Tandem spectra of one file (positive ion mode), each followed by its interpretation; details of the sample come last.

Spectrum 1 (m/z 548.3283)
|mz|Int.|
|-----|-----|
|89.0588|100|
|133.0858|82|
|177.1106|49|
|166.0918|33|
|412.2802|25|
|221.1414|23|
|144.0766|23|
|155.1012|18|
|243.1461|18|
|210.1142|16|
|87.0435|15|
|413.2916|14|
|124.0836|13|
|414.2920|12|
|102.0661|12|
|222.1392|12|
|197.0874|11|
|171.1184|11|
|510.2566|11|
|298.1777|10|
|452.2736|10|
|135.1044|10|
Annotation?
Tentative composition C23H50NO13+. Confidence 0.58. RT 3.7 min.
Annotated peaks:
  210.1142 C11H16NO3+
  133.0858 C6H13O3+
  89.0588 C4H9O2+
  87.0435 C4H7O2+

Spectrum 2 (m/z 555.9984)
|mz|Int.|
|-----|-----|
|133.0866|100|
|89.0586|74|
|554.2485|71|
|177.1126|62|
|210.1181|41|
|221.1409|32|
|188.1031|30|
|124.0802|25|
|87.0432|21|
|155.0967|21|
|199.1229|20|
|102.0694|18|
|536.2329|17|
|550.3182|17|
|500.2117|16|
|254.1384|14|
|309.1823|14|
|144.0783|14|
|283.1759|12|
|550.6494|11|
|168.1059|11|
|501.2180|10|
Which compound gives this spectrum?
Low-mass fragments fit 133.0866 C6H13O3+, 89.0586 C4H9O2+, 87.0432 C4H7O2+. RT 3.8 min.

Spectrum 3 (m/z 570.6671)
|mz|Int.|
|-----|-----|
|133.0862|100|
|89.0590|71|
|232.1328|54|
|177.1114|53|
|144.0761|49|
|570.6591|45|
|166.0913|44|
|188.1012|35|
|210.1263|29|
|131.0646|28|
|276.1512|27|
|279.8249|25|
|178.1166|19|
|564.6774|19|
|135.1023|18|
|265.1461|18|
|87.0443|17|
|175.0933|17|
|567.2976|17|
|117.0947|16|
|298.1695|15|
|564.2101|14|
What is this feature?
Low-mass fragments fit 144.0761 C5H10N3O2+, 135.1023 C6H15O3+, 89.0590 C4H9O2+, 87.0443 C4H7O2+. RT 3.8 min.

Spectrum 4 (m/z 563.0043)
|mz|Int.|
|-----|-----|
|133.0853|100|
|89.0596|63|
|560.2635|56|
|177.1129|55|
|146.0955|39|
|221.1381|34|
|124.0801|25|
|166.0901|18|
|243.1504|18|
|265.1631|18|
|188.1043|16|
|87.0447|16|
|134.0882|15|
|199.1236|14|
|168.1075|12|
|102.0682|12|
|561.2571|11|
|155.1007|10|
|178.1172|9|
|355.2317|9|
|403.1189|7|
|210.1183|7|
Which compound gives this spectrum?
Low-mass fragments fit 89.0596 C4H9O2+, 87.0447 C4H7O2+. RT 3.8 min.

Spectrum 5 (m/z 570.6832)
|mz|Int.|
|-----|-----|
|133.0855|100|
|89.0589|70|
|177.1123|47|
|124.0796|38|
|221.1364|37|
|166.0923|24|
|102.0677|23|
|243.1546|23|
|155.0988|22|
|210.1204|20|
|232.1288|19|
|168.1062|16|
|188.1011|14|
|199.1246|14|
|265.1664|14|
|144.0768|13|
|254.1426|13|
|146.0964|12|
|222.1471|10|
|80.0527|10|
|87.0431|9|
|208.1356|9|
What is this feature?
Low-mass fragments fit 146.0964 C10H12N+, 89.0589 C4H9O2+, 87.0431 C4H7O2+. RT 3.8 min.

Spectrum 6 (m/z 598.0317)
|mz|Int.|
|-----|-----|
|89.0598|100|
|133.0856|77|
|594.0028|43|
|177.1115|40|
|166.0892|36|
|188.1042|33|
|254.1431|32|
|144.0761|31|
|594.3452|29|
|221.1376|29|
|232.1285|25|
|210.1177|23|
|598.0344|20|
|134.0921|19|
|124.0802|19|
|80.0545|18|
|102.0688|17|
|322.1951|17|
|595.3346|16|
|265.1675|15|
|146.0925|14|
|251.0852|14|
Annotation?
Low-mass fragments fit 144.0761 C5H10N3O2+, 89.0598 C4H9O2+. RT 3.8 min.

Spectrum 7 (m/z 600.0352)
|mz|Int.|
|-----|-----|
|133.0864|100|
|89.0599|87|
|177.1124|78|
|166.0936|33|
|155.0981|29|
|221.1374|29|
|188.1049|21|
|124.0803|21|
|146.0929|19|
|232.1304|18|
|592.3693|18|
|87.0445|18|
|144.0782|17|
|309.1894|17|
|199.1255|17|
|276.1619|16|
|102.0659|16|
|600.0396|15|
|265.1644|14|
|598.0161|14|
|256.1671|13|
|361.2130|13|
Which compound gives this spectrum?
Low-mass fragments fit 89.0599 C4H9O2+, 87.0445 C4H7O2+. RT 3.8 min.

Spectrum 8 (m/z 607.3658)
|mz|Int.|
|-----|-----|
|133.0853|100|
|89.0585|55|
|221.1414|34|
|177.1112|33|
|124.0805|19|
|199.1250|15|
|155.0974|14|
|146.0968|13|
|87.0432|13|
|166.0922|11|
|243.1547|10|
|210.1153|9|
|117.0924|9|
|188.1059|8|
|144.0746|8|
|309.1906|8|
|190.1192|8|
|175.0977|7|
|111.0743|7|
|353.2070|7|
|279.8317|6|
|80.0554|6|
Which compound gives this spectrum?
Low-mass fragments fit 146.0968 C10H12N+, 89.0585 C4H9O2+, 87.0432 C4H7O2+. RT 3.8 min.

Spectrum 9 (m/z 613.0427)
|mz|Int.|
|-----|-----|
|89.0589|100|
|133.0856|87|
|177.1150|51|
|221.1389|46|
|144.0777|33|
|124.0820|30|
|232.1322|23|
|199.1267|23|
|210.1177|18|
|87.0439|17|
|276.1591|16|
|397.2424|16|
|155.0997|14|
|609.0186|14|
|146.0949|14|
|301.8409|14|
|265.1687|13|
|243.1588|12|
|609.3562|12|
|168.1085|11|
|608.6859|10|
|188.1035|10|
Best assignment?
Low-mass fragments fit 89.0589 C4H9O2+, 87.0439 C4H7O2+. RT 3.8 min.

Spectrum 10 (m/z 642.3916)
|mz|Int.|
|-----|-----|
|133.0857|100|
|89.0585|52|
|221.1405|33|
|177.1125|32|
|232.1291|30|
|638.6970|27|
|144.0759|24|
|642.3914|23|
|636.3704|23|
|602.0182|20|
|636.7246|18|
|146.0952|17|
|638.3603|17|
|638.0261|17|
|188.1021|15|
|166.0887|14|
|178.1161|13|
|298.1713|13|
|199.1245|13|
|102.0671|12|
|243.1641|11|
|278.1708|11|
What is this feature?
Low-mass fragments fit 144.0759 C5H10N3O2+, 89.0585 C4H9O2+. RT 3.9 min.

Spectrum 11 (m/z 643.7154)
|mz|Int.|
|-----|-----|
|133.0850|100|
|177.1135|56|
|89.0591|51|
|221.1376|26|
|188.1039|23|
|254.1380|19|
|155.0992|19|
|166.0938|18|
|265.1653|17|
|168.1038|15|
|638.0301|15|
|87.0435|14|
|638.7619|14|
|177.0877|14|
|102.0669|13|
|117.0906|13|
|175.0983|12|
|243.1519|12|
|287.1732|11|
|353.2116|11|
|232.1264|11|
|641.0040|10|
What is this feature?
Low-mass fragments fit 89.0591 C4H9O2+, 87.0435 C4H7O2+. RT 3.9 min.

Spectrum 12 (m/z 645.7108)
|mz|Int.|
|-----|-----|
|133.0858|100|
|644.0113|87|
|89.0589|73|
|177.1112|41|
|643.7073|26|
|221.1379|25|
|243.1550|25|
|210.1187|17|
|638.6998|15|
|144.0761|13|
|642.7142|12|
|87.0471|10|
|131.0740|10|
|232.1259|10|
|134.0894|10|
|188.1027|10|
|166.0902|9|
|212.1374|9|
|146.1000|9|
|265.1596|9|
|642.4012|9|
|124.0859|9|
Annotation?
Low-mass fragments fit 144.0761 C5H10N3O2+, 89.0589 C4H9O2+. RT 3.9 min.

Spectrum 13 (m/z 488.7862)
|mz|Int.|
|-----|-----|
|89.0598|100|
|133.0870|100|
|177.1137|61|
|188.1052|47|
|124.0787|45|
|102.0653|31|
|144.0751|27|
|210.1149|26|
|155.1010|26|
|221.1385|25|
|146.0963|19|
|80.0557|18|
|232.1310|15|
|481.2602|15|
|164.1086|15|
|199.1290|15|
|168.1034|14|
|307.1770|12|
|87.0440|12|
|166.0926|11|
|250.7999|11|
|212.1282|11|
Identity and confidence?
Low-mass fragments fit 168.1034 C9H14NO2+, 146.0963 C10H12N+, 102.0653 C3H8N3O+, 89.0598 C4H9O2+, 87.0440 C4H7O2+. RT 3.9 min.

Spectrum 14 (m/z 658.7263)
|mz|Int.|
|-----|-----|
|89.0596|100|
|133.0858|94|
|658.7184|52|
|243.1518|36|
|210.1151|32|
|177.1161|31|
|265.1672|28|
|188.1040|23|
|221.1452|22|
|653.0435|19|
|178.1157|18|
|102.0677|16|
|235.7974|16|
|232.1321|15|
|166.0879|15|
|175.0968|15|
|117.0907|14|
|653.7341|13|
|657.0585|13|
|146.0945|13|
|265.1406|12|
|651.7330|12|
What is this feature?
Low-mass fragments fit 89.0596 C4H9O2+. RT 3.9 min.

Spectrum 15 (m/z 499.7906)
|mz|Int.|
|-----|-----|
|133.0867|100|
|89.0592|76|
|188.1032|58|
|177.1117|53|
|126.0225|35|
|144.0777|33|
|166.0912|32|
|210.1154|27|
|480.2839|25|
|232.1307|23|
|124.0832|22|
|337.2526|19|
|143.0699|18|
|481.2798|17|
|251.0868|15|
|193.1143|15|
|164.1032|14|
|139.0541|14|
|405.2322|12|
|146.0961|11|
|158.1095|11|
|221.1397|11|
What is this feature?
Low-mass fragments fit 146.0961 C10H12N+, 133.0867 C6H13O3+, 89.0592 C4H9O2+. RT 3.9 min.

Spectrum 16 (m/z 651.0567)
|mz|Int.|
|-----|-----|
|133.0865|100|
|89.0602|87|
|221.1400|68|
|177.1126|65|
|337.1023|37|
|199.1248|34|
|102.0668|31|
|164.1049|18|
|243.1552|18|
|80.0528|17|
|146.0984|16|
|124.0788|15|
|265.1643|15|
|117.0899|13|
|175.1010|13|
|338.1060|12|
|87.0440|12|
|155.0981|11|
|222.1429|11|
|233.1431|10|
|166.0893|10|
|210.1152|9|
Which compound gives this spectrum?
Low-mass fragments fit 89.0602 C4H9O2+, 87.0440 C4H7O2+. RT 3.9 min.

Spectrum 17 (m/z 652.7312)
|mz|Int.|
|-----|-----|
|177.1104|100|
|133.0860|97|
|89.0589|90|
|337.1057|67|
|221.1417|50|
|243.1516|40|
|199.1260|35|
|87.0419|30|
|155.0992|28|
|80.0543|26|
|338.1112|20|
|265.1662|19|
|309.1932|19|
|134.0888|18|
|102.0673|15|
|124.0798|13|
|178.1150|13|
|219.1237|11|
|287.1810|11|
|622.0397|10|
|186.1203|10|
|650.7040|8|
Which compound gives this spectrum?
Low-mass fragments fit 89.0589 C4H9O2+. RT 3.9 min.

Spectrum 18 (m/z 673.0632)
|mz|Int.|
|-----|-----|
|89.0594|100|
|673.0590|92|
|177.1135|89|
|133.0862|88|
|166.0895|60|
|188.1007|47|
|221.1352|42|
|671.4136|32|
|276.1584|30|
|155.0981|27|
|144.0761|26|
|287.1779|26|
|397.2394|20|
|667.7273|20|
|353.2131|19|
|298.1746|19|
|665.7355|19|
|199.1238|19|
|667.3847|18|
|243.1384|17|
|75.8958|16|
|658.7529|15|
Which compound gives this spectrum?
Low-mass fragments fit 144.0761 C5H10N3O2+, 89.0594 C4H9O2+. RT 3.9 min.

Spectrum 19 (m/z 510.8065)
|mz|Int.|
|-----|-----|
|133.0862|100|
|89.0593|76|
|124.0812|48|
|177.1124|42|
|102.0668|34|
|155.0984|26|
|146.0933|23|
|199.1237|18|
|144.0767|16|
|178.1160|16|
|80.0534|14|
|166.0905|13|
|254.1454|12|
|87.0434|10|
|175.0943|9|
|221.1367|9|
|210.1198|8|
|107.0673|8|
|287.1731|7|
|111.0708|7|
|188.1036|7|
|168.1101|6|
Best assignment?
Low-mass fragments fit 89.0593 C4H9O2+, 87.0434 C4H7O2+. RT 3.9 min.

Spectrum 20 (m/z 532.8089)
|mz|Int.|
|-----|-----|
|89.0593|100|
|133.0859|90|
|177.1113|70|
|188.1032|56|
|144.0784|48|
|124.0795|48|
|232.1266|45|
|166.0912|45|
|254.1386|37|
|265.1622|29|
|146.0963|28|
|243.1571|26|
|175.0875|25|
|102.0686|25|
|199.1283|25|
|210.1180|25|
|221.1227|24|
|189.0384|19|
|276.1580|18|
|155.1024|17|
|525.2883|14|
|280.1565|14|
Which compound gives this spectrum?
Low-mass fragments fit 146.0963 C10H12N+, 89.0593 C4H9O2+. RT 3.9 min.

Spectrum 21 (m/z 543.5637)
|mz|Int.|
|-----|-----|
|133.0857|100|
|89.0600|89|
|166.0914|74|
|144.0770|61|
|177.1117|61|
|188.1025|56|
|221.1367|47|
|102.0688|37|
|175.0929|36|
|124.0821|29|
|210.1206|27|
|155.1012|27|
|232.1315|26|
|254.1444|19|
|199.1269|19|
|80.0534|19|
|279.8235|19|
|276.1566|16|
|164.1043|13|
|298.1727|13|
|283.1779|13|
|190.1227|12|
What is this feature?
Low-mass fragments fit 89.0600 C4H9O2+. RT 3.9 min.

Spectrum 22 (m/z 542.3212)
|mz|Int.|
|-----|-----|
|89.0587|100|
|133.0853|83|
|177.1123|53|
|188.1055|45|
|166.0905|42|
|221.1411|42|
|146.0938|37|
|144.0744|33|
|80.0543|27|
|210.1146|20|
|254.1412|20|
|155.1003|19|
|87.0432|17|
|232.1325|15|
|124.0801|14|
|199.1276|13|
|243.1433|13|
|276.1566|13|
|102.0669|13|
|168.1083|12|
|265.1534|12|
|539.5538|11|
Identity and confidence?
Low-mass fragments fit 89.0587 C4H9O2+, 87.0432 C4H7O2+. RT 4.0 min.

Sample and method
Organism: Homo sapiens
Mass spectrometer: impact
Method: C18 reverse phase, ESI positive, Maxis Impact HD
Extract: ethanol-water (9:1)
Clinical group: healthy
Time: day 2
Material: feces
Study: Malawi Legume Study
Keywords: Stool, metabolomics
